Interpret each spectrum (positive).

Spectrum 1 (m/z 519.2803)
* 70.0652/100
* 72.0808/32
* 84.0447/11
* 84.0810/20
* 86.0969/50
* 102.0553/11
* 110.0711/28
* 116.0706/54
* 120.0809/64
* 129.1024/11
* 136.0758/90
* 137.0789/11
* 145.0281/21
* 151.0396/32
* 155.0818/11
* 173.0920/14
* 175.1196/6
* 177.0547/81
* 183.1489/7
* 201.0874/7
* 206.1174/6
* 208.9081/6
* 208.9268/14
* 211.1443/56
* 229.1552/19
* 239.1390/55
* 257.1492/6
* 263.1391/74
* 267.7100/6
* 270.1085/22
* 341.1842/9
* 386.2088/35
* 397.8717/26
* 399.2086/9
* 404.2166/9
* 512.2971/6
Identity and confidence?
Likely formula C26H38N4O7 ([M+H]+, ion C26H39N4O7+). Class: Carboxylic acids and derivatives. Confidence 0.87. The spectrum may be mixed. RT 9.3 min. CE 30.
Assigned peaks: 70.0652 = C4H8N+; 72.0808 = C4H10N+; 84.0447 = C4H6NO+; 84.0810 = C5H10N+; 86.0969 = C5H12N+; 102.0553 = C4H8NO2+; 110.0711 = C5H8N3+; 116.0706 = C5H10NO2+; 120.0809 = C8H10N+; 129.1024 = C6H13N2O+; 136.0758 = C8H10NO+; 145.0281 = C9H5O2+; 151.0396 = C8H7O3+; 155.0818 = C7H11N2O2+; 173.0920 = C7H13N2O3+; 175.1196 = C6H15N4O2+; 177.0547 = C10H9O3+; 183.1489 = C10H19N2O+; 201.0874 = C8H13N2O4+; 206.1174 = C12H16NO2+; 211.1443 = C11H19N2O2+; 229.1552 = C11H21N2O3+; 239.1390 = C12H19N2O3+; 257.1492 = C12H21N2O4+; 263.1391 = C14H19N2O3+; 270.1085 = C11H16N3O5+

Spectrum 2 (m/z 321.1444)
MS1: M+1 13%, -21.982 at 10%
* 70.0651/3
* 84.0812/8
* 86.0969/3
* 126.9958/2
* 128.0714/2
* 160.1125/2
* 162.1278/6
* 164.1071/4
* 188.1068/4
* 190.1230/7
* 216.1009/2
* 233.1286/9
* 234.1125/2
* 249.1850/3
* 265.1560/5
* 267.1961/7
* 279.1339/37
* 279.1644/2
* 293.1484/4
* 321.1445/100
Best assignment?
Losses from the precursor: C2H2O to 279.1339. Ranked ion formulas (unconfirmed): C16H21N2O5+, score 0.79. Top candidate: [M+H]+ of C16H20N2O5. Under C16H21N2O5+: assigned ions: 279.1339 C14H19N2O4+, 234.1125 C13H16NO3+, 233.1286 C13H17N2O2+, 190.1230 C12H16NO+, 188.1068 C12H14NO+, 164.1071 C10H14NO+, 162.1278 C11H16N+, 160.1125 C11H14N+, 128.0714 C6H10NO2+, 86.0969 C5H12N+, 84.0812 C5H10N+, 70.0651 C4H8N+. RT 9.3 min. CE 30.

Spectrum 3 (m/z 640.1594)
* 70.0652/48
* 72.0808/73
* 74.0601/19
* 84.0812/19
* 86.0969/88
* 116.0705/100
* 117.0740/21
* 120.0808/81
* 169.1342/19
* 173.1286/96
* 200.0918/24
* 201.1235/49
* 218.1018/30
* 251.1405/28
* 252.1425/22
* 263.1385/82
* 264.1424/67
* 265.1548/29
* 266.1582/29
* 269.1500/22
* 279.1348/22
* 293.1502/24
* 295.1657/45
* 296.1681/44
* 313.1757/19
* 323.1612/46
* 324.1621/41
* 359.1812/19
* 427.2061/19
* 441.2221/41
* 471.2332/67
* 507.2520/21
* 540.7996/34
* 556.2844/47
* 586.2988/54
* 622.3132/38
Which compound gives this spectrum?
By mass alone: 173.1286 C8H17N2O2+, 169.1342 C9H17N2O+, 120.0808 C8H10N+, 116.0705 C5H10NO2+, 86.0969 C5H12N+, 84.0812 C5H10N+, 74.0601 C3H8NO+, 72.0808 C4H10N+, 70.0652 C4H8N+. Commonly read as 120.0808 (phenylalanine immonium), 86.0969 (leucine or isoleucine immonium), 84.0812 (lysine or pipecolate immonium), though other structures fit. RT 9.1 min. CE 30.

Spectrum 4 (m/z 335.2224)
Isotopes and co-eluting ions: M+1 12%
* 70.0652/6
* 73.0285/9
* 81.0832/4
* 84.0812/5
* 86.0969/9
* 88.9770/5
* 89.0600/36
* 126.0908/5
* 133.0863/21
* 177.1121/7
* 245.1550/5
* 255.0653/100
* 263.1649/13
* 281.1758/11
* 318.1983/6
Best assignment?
Best ion formula, uncertain: C20H31O4+. This spectrum alone may not be enough to confirm it. RT 9.2 min. CE 30.

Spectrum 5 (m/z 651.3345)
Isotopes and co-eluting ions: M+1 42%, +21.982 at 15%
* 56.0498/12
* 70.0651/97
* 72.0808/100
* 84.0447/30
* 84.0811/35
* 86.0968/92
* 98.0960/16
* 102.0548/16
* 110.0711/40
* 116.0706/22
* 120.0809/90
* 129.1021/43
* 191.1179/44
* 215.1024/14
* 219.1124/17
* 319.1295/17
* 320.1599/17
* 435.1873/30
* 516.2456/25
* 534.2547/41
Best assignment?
By mass alone: 129.1021 C6H13N2O+, 120.0809 C8H10N+, 116.0706 C5H10NO2+, 110.0711 C5H8N3+, 102.0548 C4H8NO2+, 98.0960 C6H12N+, 86.0968 C5H12N+, 84.0811 C5H10N+, 84.0447 C4H6NO+, 72.0808 C4H10N+, 70.0651 C4H8N+, 56.0498 C3H6N+. Commonly read as 120.0809 (phenylalanine immonium), 110.0711 (histidine immonium), 86.0968 (leucine or isoleucine immonium), though other structures fit. Ranked ion formulas (unconfirmed): C29H51N2O14+, score 0.24. RT 9.0 min. CE 30.

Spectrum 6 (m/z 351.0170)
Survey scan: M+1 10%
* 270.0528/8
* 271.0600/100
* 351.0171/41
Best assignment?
Likely formula C15H10O8S ([M+H]+, ion C15H11O8S+). Confidence 0.70. RT 9.1 min. CE 30.
Assigned peaks: 271.0600 = C15H11O5+ (loss of SO3); 351.0171 = C15H11O8S+ precursor

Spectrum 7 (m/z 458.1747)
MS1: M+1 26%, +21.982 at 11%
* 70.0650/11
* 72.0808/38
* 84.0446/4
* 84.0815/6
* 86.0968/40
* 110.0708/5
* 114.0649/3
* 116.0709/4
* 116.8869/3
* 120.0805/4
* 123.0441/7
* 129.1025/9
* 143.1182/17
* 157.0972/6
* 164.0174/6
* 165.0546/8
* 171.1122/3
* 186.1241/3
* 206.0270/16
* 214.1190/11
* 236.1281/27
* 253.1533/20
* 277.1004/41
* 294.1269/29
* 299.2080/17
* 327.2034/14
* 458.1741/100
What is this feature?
By mass alone: 157.0972 C7H13N2O2+, 143.1182 C7H15N2O+, 129.1025 C6H13N2O+, 123.0441 C7H7O2+, 120.0805 C8H10N+, 116.0709 C5H10NO2+, 110.0708 C5H8N3+, 86.0968 C5H12N+, 84.0446 C4H6NO+, 72.0808 C4H10N+, 70.0650 C4H8N+. Commonly read as 86.0968 (leucine or isoleucine immonium), 70.0650 (proline immonium), though other structures fit. RT 9.3 min. CE 30.

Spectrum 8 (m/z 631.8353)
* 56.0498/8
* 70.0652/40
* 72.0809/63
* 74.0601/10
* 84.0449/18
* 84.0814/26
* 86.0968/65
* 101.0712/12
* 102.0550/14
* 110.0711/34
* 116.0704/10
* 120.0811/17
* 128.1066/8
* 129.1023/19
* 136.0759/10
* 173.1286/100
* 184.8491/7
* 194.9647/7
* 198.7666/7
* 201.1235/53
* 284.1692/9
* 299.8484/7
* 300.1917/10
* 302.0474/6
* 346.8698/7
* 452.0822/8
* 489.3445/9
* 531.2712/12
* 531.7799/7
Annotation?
By mass alone: 173.1286 C8H17N2O2+, 136.0759 C8H10NO+, 129.1023 C6H13N2O+, 120.0811 C8H10N+, 116.0704 C5H10NO2+, 110.0711 C5H8N3+, 102.0550 C4H8NO2+, 101.0712 C4H9N2O+, 86.0968 C5H12N+, 84.0814 C5H10N+, 84.0449 C4H6NO+, 74.0601 C3H8NO+, 72.0809 C4H10N+, 70.0652 C4H8N+, 56.0498 C3H6N+. Commonly read as 120.0811 (phenylalanine immonium), 110.0711 (histidine immonium), 86.0968 (leucine or isoleucine immonium), though other structures fit. The spectrum may be mixed. RT 9.0 min. CE 30.

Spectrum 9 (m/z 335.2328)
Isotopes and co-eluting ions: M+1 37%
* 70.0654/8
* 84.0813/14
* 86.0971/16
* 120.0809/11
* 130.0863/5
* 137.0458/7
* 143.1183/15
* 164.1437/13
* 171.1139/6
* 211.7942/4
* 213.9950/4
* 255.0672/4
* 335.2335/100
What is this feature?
Best ion formula, uncertain: C19H31N2O3+. Confidence 0.79. RT 9.0 min. CE 30.
Assigned peaks: 70.0654 = C4H8N+; 84.0813 = C5H10N+; 86.0971 = C5H12N+; 120.0809 = C8H10N+; 130.0863 = C6H12NO2+; 143.1183 = C7H15N2O+ (loss of C12H16O2); 164.1437 = C11H18N+ (loss of C8H13NO3); 171.1139 = C8H15N2O2+ (loss of C11H16O); 335.2335 = C19H31N2O3+ precursor

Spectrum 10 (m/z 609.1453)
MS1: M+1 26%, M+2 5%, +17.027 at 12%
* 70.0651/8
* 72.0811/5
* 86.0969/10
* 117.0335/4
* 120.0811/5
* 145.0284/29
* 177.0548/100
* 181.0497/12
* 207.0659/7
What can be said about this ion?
By mass alone: 86.0969 C5H12N+, 72.0811 C4H10N+, 70.0651 C4H8N+. RT 9.2 min. CE 30.

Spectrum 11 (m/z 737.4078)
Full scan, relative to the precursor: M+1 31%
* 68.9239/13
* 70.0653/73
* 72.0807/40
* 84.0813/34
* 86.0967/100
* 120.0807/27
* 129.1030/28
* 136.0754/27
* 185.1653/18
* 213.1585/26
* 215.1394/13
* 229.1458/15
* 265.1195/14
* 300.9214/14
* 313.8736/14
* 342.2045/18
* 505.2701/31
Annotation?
Likely formula C35H56N6O11 ([M+H]+, ion C35H57N6O11+). A better scan would help confirm this. Confidence 0.77. RT 9.2 min. CE 30.
Assigned peaks: 70.0653 = C4H8N+; 72.0807 = C4H10N+; 84.0813 = C5H10N+; 86.0967 = C5H12N+; 120.0807 = C8H10N+; 129.1030 = C6H13N2O+; 136.0754 = C8H10NO+; 185.1653 = C10H21N2O+; 215.1394 = C10H19N2O3+; 229.1458 = C13H17N4+; 265.1195 = C14H13N6+

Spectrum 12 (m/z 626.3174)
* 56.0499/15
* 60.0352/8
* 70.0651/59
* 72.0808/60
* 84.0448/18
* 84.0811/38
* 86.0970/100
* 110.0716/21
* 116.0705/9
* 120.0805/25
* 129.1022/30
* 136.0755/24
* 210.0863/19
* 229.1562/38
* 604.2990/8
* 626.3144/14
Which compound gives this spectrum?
By mass alone: 136.0755 C8H10NO+, 129.1022 C6H13N2O+, 120.0805 C8H10N+, 116.0705 C5H10NO2+, 110.0716 C5H8N3+, 86.0970 C5H12N+, 84.0811 C5H10N+, 84.0448 C4H6NO+, 72.0808 C4H10N+, 70.0651 C4H8N+, 56.0499 C3H6N+. Commonly read as 136.0755 (tyrosine immonium), 120.0805 (phenylalanine immonium), 110.0716 (histidine immonium), though other structures fit. The spectrum may be mixed. RT 9.1 min. CE 30.

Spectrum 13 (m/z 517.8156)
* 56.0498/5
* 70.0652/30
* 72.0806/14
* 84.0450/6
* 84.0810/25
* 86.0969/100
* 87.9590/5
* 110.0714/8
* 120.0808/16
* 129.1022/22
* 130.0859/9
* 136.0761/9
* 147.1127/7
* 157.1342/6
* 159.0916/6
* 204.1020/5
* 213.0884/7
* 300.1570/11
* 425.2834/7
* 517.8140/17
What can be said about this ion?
By mass alone: 159.0916 C10H11N2+, 157.1342 C8H17N2O+, 147.1127 C6H15N2O2+, 136.0761 C8H10NO+, 130.0859 C6H12NO2+, 129.1022 C6H13N2O+, 120.0808 C8H10N+, 110.0714 C5H8N3+, 86.0969 C5H12N+, 84.0810 C5H10N+, 84.0450 C4H6NO+, 72.0806 C4H10N+, 70.0652 C4H8N+, 56.0498 C3H6N+. Commonly read as 120.0808 (phenylalanine immonium), 86.0969 (leucine or isoleucine immonium), 84.0810 (lysine or pipecolate immonium), though other structures fit. RT 9.1 min. CE 30.

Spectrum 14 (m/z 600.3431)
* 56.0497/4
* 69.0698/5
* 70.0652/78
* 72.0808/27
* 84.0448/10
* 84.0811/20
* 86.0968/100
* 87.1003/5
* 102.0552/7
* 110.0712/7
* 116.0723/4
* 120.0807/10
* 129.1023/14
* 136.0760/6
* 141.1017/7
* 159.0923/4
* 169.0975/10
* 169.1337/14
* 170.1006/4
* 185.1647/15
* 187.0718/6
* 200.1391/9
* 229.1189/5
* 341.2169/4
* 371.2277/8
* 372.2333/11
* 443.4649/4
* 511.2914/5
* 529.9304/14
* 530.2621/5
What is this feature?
Likely formula C27H46N6O9 ([M+H]+, ion C27H47N6O9+). Class: Polypeptides. The selected precursor is its M+1 isotope peak. Confidence 0.92. The spectrum may be mixed. RT 9.0 min. CE 30.

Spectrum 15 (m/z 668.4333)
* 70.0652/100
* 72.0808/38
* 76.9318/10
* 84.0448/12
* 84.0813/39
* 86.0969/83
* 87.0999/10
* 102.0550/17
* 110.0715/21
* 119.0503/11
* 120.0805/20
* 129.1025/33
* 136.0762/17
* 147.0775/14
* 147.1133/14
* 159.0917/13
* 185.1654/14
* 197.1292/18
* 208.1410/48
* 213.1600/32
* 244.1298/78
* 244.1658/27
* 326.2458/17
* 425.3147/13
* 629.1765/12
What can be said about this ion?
Best ion formula, uncertain: C32H58N7O8+. Confidence 0.80. RT 9.0 min. CE 30.
Assigned peaks: 70.0652 = C4H8N+; 72.0808 = C4H10N+; 84.0448 = C4H6NO+; 84.0813 = C5H10N+; 86.0969 = C5H12N+; 102.0550 = C4H8NO2+; 110.0715 = C5H8N3+; 120.0805 = C8H10N+; 129.1025 = C6H13N2O+; 136.0762 = C8H10NO+; 147.0775 = C5H11N2O3+; 147.1133 = C6H15N2O2+; 159.0917 = C10H11N2+; 185.1654 = C10H21N2O+; 197.1292 = C10H17N2O2+; 208.1410 = C6H18N5O3+; 213.1600 = C11H21N2O2+; 244.1658 = C11H22N3O3+

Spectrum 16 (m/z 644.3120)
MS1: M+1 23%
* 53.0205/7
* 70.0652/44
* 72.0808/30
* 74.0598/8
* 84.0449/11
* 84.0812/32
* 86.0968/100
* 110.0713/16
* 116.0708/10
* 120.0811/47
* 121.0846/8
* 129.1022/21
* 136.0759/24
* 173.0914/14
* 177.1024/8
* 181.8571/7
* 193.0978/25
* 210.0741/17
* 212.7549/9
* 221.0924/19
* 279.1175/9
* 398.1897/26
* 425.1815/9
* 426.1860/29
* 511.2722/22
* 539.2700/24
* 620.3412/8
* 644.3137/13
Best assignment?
Likely formula C31H42N6O9 ([M+H]+, ion C31H43N6O9+). The selected precursor is its M+1 isotope peak. Confidence 0.91. RT 9.2 min. CE 30.

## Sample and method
MS platform: Thermo Q Exactive Orbitrap
Preparation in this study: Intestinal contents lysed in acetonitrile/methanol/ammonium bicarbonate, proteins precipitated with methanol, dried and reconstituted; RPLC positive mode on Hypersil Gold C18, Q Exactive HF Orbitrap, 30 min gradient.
Run type: pooled QC
Run details: chromatography: Reversed phase; Thermo Hypersil GOLD aQ (100 x 2.1mm,1.9um); material: Feces
Dataset: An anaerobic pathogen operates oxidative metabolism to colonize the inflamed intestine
